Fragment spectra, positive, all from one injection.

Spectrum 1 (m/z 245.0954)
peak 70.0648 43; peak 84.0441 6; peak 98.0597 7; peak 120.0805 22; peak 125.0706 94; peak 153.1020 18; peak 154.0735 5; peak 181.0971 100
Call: Tentatively Cyclo(L-Pro-OMet), C[S+]([O-])CCC1NC(=O)C2CCCN2C1=O or a related isomer (C10H16N2O3S, [M+H]+). Confidence 0.55. Retention 1.5 min.
Ranked candidates for C10H16N2O3S [M+H]+: Cyclo(L-Pro-OMet), C[S+]([O-])CCC1NC(=O)C2CCCN2C1=O 55%; something else 45%
Annotated peaks: 70.0648 C4H8N+; 84.0441 C4H6NO+; 98.0597 C5H8NO+; 120.0805 C8H10N+; 125.0706 C6H9N2O+; 153.1020 C8H13N2O+ loss of C2H4O2S; 181.0971 C9H13N2O2+ loss of CH4OS

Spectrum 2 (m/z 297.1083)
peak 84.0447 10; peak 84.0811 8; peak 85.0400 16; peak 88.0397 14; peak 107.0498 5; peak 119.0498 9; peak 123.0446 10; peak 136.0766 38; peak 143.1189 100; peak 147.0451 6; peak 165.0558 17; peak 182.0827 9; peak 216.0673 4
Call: Ion formula C13H17N2O6+; adduct and structure open. A better scan would help confirm this. Retention 1.5 min.

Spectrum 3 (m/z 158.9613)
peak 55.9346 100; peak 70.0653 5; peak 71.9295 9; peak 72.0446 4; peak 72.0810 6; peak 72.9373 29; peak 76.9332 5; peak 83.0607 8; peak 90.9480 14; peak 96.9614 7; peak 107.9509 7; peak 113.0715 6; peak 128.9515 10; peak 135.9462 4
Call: Reads as inorganic or metal-containing ion. Confidence 0.80. Retention 1.7 min.

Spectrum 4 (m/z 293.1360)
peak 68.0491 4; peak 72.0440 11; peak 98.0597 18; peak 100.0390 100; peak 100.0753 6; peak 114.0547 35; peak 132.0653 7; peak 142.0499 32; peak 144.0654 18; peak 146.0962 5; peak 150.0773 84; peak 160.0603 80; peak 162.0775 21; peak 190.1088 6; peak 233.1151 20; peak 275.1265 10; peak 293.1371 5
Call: Mass differences fit C2H4O2 to 233.1151. Fragments with one fitting formula: 162.0775 C7H8N5+, 160.0603 C6H10NO4+, 150.0773 C6H8N5+, 144.0654 C6H10NO3+, 142.0499 C6H8NO3+, 132.0653 C5H10NO3+, 114.0547 C5H8NO2+, 100.0753 C5H10NO+, 100.0390 C4H6NO2+, 98.0597 C5H8NO+, 72.0440 C3H6NO+. No confident formula. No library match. Retention 1.6 min.

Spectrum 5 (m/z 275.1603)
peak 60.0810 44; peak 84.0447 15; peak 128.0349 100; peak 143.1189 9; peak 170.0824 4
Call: Tentative composition C12H23N2O5+. Confidence 0.81. Retention 1.6 min.
Annotated peaks: 60.0810 C3H10N+; 84.0447 C4H6NO+; 128.0349 C5H6NO3+

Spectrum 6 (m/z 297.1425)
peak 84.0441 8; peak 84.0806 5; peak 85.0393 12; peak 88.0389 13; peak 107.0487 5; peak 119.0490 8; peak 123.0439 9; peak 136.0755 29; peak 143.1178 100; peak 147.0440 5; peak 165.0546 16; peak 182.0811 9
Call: Tentative composition C12H22N2NaO5+. Another ion of the same compound would help confirm this. Confidence 0.80. Retention 1.5 min.
Annotated peaks: 84.0441 C4H6NO+; 84.0806 C5H10N+; 85.0393 C3H5N2O+; 88.0389 C3H6NO2+; 107.0487 C7H7O+; 119.0490 C8H7O+; 123.0439 C7H7O2+; 136.0755 C8H10NO+; 143.1178 C7H15N2O+; 147.0440 C9H7O2+; 165.0546 C9H9O3+; 182.0811 C9H12NO3+

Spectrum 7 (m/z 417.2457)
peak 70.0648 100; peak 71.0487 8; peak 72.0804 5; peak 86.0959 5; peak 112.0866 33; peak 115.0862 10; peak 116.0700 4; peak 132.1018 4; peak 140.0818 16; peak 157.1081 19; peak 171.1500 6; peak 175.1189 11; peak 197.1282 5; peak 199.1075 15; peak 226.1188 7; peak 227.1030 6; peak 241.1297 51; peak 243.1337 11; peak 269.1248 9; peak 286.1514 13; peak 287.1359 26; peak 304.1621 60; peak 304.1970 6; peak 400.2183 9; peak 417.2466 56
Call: Tentatively Arg-Glu-Ile, CCC(C)C(NC(=O)C(CCC(=O)O)NC(=O)C(N)CCCN=C(N)N)C(=O)O or a related isomer (C17H32N6O6, [M+H]+). Confidence 0.52. Retention 1.6 min.
Ranked candidates for C17H32N6O6 [M+H]+: Arg-Glu-Ile, CCC(C)C(NC(=O)C(CCC(=O)O)NC(=O)C(N)CCCN=C(N)N)C(=O)O 18%; Arg-Glu-Leu, CC(C)CC(NC(=O)C(CCC(=O)O)NC(=O)C(N)CCCN=C(N)N)C(=O)O 11%; something else 71%
Annotated peaks: 70.0648 C4H8N+; 71.0487 C4H7O+; 72.0804 C4H10N+; 86.0959 C5H12N+; 112.0866 C5H10N3+; 115.0862 C5H11N2O+; 116.0700 C5H10NO2+; 132.1018 C6H14NO2+; 140.0818 C6H10N3O+; 157.1081 C6H13N4O+; 175.1189 C6H15N4O2+; 197.1282 C10H17N2O2+; 199.1075 C9H15N2O3+; 226.1188 C10H16N3O3+; 241.1297 C10H17N4O3+; 269.1248 C11H17N4O4+; 286.1514 C11H20N5O4+; 287.1359 C13H21NO6+•; 304.1970 C12H26N5O4+; 400.2183 C17H30N5O6+ loss of NH3; 417.2466 C17H33N6O6+ (precursor)

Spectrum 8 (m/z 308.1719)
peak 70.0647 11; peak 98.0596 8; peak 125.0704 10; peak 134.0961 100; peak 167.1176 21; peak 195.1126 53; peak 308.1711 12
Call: Tentative composition C14H22N5O3+. Confidence 0.57. Retention 1.6 min.
Annotated peaks: 70.0647 C4H8N+; 98.0596 C5H8NO+; 125.0704 C6H9N2O+; 134.0961 C9H12N+; 167.1176 C9H15N2O+; 195.1126 C10H15N2O2+; 308.1711 C14H22N5O3+ (precursor)

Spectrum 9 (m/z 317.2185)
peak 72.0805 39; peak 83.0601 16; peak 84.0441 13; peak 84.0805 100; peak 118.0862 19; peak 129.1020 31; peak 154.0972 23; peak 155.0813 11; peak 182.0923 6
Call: Likely formula C14H28N4O4 ([M+H]+, ion C14H29N4O4+). Confidence 0.89. Retention 1.4 min.
Ranked candidates for C14H28N4O4 [M+H]+: Lys-Ala-Val, CC(NC(=O)C(N)CCCCN)C(=O)NC(C(=O)O)C(C)C 24%; something else 76%
Annotated peaks: 72.0805 C4H10N+; 83.0601 C4H7N2+; 84.0441 C4H6NO+; 84.0805 C5H10N+; 118.0862 C5H12NO2+; 129.1020 C6H13N2O+; 154.0972 C7H12N3O+; 155.0813 C7H11N2O2+

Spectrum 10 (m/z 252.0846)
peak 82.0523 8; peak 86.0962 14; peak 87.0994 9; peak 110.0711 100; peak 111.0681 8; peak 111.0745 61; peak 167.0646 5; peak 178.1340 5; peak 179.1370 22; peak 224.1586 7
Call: Tentative composition C10H15NNaO5+. Another ion of the same compound would help confirm this. Retention 1.5 min.

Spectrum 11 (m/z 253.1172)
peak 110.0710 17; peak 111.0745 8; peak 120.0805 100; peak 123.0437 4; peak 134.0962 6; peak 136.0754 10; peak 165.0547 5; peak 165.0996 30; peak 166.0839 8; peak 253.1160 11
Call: Tentatively N,N'-Diacetyl-lysine, CC(=O)NCCCCC(NC(C)=O)C(=O)O (C10H18N2O4, [M+Na]+). Confidence 0.66. Retention 1.5 min.
Ranked candidates for C10H18N2O4 [M+Na]+: N,N'-Diacetyl-lysine, CC(=O)NCCCCC(NC(C)=O)C(=O)O 66%; something else 34%
Annotated peaks: 120.0805 C8H10N+; 123.0437 C7H7O2+; 134.0962 C9H12N+; 136.0754 C8H10NO+; 165.0547 C9H9O3+ loss of CH9N2NaO; 165.0996 C7H14N2NaO+ loss of C3H4O3; 166.0839 C7H13NNaO2+ loss of C3H5NO2; 253.1160 C10H18N2NaO4+ (precursor)

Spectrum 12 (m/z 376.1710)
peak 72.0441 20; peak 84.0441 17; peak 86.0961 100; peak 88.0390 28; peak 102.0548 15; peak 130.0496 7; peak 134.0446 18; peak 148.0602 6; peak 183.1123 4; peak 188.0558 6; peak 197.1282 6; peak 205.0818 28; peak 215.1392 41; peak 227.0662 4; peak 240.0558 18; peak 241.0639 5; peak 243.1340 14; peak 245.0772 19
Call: Tentatively Ile-Glu-Asp, CCC(C)C(N)C(=O)NC(CCC(=O)O)C(=O)NC(CC(=O)O)C(=O)O or a related isomer (C15H25N3O8, [M+H]+). Confidence 0.51. Retention 1.5 min.
Ranked candidates for C15H25N3O8 [M+H]+: Ile-Glu-Asp, CCC(C)C(N)C(=O)NC(CCC(=O)O)C(=O)NC(CC(=O)O)C(=O)O 33%; Leu-Glu-Asp, CC(C)CC(N)C(=O)NC(CCC(=O)O)C(=O)NC(CC(=O)O)C(=O)O 5%; something else 62%
Annotated peaks: 72.0441 C3H6NO+; 84.0441 C4H6NO+; 86.0961 C5H12N+; 88.0390 C3H6NO2+; 102.0548 C4H8NO2+; 130.0496 C5H8NO3+; 134.0446 C4H8NO4+; 148.0602 C5H10NO4+; 183.1123 C9H15N2O2+; 188.0558 C7H10NO5+; 197.1282 C10H17N2O2+; 205.0818 C7H13N2O5+; 215.1392 C10H19N2O3+; 227.0662 C9H11N2O5+; 243.1340 C11H19N2O4+; 245.0772 C9H13N2O6+

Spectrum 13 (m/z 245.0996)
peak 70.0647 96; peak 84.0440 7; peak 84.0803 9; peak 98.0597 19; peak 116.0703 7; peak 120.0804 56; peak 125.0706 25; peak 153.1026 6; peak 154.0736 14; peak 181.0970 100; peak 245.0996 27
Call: Fragments with one fitting formula: 153.1026 C8H13N2O+, 125.0706 C6H9N2O+, 120.0804 C8H10N+, 116.0703 C5H10NO2+, 98.0597 C5H8NO+, 84.0803 C5H10N+, 84.0440 C4H6NO+, 70.0647 C4H8N+. No confident formula. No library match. Retention 1.6 min.

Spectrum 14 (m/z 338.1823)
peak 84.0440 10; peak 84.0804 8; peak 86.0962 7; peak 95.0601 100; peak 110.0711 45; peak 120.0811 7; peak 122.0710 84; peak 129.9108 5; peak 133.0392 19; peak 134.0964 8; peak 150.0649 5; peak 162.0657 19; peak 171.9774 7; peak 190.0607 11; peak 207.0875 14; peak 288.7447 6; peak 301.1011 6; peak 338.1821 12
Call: Tentative composition C15H24N5O4+. Confidence 0.62. Retention 1.6 min.
Annotated peaks: 84.0440 C4H6NO+; 84.0804 C5H10N+; 86.0962 C5H12N+; 95.0601 C5H7N2+; 110.0711 C5H8N3+; 120.0811 C8H10N+; 122.0710 C6H8N3+; 133.0392 C7H5N2O+; 134.0964 C9H12N+; 162.0657 C8H8N3O+; 190.0607 C9H8N3O2+; 207.0875 C9H11N4O2+; 338.1821 C15H24N5O4+ (precursor)

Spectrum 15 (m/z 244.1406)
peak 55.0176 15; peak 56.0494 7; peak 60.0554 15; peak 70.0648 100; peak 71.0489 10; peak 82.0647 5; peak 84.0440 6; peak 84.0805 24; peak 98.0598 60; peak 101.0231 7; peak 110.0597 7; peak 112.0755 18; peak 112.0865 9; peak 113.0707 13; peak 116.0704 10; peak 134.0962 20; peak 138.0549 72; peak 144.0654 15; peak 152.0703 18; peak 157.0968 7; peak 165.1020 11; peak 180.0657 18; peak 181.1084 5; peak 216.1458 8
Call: Tentative composition C9H18N5O3+. Confidence 0.63. Retention 1.6 min.
Annotated peaks: 55.0176 C3H3O+; 56.0494 C3H6N+; 70.0648 C4H8N+; 71.0489 C4H7O+; 82.0647 C5H8N+; 84.0440 C4H6NO+; 84.0805 C5H10N+; 98.0598 C5H8NO+; 101.0231 C4H5O3+; 110.0597 C6H8NO+; 112.0755 C6H10NO+; 112.0865 C5H10N3+; 113.0707 C5H9N2O+; 116.0704 C5H10NO2+; 138.0549 C7H8NO2+; 144.0654 C6H10NO3+; 157.0968 C7H13N2O2+ loss of C2H5N3O; 181.1084 C8H13N4O+ loss of CH5NO2; 216.1458 C8H18N5O2+ loss of CO

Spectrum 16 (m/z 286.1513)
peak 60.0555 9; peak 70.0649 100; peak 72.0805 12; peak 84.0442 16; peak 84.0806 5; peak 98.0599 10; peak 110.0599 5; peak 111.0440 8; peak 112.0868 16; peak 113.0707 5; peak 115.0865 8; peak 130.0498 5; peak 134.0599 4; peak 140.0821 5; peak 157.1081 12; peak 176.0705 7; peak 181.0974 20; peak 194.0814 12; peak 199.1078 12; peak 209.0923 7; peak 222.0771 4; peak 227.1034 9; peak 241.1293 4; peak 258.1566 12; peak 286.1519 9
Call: Tentative composition C11H20N5O4+. Confidence 0.50. Retention 1.7 min.
Ranked candidates for C11H19N5O4 [M+H]+: cyclo(L-arginyl-glutamyl), N=C(N)NCCCC1NC(=O)C(CCC(=O)O)NC1=O 13%; something else 87%
Annotated peaks: 70.0649 C4H8N+; 72.0805 C4H10N+; 84.0442 C4H6NO+; 84.0806 C5H10N+; 98.0599 C5H8NO+; 110.0599 C6H8NO+; 111.0440 C6H7O2+; 112.0868 C5H10N3+; 113.0707 C5H9N2O+; 115.0865 C5H11N2O+; 130.0498 C5H8NO3+; 134.0599 C8H8NO+; 140.0821 C6H10N3O+; 157.1081 C6H13N4O+; 181.0974 C9H13N2O2+; 199.1078 C9H15N2O3+ loss of C2H5N3O; 209.0923 C10H13N2O3+ loss of CH7N3O; 241.1293 C10H17N4O3+ loss of CH3NO; 258.1566 C10H20N5O3+ loss of CO; 286.1519 C11H20N5O4+ (precursor)

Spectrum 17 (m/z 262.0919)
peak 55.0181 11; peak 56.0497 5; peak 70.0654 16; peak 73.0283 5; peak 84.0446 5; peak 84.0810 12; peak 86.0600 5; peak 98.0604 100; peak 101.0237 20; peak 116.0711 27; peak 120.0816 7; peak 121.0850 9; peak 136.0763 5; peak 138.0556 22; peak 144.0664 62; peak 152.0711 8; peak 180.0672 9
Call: [M+H]+ of C10H15NO7, probably 2-(3-carboxypropanoylamino)hexanedioic acid, O=C(O)CCCC(NC(=O)CCC(=O)O)C(=O)O. Confidence 0.74. Retention 1.5 min.
Ranked candidates for C10H15NO7 [M+H]+: 2-(3-carboxypropanoylamino)hexanedioic acid, O=C(O)CCCC(NC(=O)CCC(=O)O)C(=O)O 74%; something else 26%
Annotated peaks: 55.0181 C3H3O+; 56.0497 C3H6N+; 70.0654 C4H8N+; 73.0283 C3H5O2+; 84.0446 C4H6NO+; 84.0810 C5H10N+; 86.0600 C4H8NO+; 98.0604 C5H8NO+; 101.0237 C4H5O3+ from *C(=O)CCC(=O)O; 116.0711 C5H10NO2+; 120.0816 C8H10N+; 121.0850 C5H13O3+; 136.0763 C8H10NO+; 138.0556 C7H8NO2+; 152.0711 C8H10NO2+

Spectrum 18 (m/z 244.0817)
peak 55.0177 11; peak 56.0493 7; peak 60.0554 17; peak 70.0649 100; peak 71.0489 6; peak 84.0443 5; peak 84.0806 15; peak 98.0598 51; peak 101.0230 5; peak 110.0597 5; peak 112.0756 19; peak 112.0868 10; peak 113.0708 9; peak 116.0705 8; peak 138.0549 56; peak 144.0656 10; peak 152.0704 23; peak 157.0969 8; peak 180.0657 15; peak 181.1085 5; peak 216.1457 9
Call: Tentatively 2-(3-carboxypropanoylamino)hexanedioic acid, O=C(O)CCCC(NC(=O)CCC(=O)O)C(=O)O (C10H15NO7, [M+H-H2O]+). Confidence 0.56. Retention 1.6 min.
Ranked candidates: 2-(3-carboxypropanoylamino)hexanedioic acid, O=C(O)CCCC(NC(=O)CCC(=O)O)C(=O)O as [M+H-H2O]+ 56%; 2-(2,5-dioxopyrrolidin-1-yl)hexanedioic acid, O=C(O)CCCC(C(=O)O)N1C(=O)CCC1=O as [M+H]+ 4%; something else 40%
Annotated peaks: 55.0177 C3H3O+; 56.0493 C3H6N+; 70.0649 C4H8N+; 71.0489 C4H7O+; 84.0443 C4H6NO+; 84.0806 C5H10N+; 98.0598 C5H8NO+; 101.0230 C4H5O3+; 110.0597 C6H8NO+; 112.0756 C6H10NO+; 116.0705 C5H10NO2+; 138.0549 C7H8NO2+; 144.0656 C6H10NO3+; 152.0704 C8H10NO2+ loss of C2H4O4; 180.0657 C9H10NO3+ loss of CH2O2 + H2O

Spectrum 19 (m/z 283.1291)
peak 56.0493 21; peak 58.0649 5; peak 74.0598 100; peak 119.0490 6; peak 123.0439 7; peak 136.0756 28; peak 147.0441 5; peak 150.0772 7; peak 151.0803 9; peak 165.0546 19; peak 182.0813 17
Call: Likely Thr-Tyr, CC(O)C(N)C(=O)NC(Cc1ccc(O)cc1)C(=O)O or a close isomer (C13H18N2O5, [M+H]+). Class: Carboxylic acids and derivatives. Confidence 0.75. Retention 1.5 min.
Ranked candidates for C13H18N2O5 [M+H]+: Thr-Tyr, CC(O)C(N)C(=O)NC(Cc1ccc(O)cc1)C(=O)O 75%; something else 25%
Annotated peaks: 56.0493 C3H6N+; 58.0649 C3H8N+; 74.0598 C3H8NO+; 119.0490 C8H7O+; 123.0439 C7H7O2+; 136.0756 C8H10NO+; 147.0441 C9H7O2+; 165.0546 C9H9O3+; 182.0813 C9H12NO3+

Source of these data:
Source: Amycolatopsis japonicum
MS platform: Orbitrap ID-X
Preparation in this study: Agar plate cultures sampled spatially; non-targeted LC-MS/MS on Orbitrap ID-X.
Setting: agar plate
Project: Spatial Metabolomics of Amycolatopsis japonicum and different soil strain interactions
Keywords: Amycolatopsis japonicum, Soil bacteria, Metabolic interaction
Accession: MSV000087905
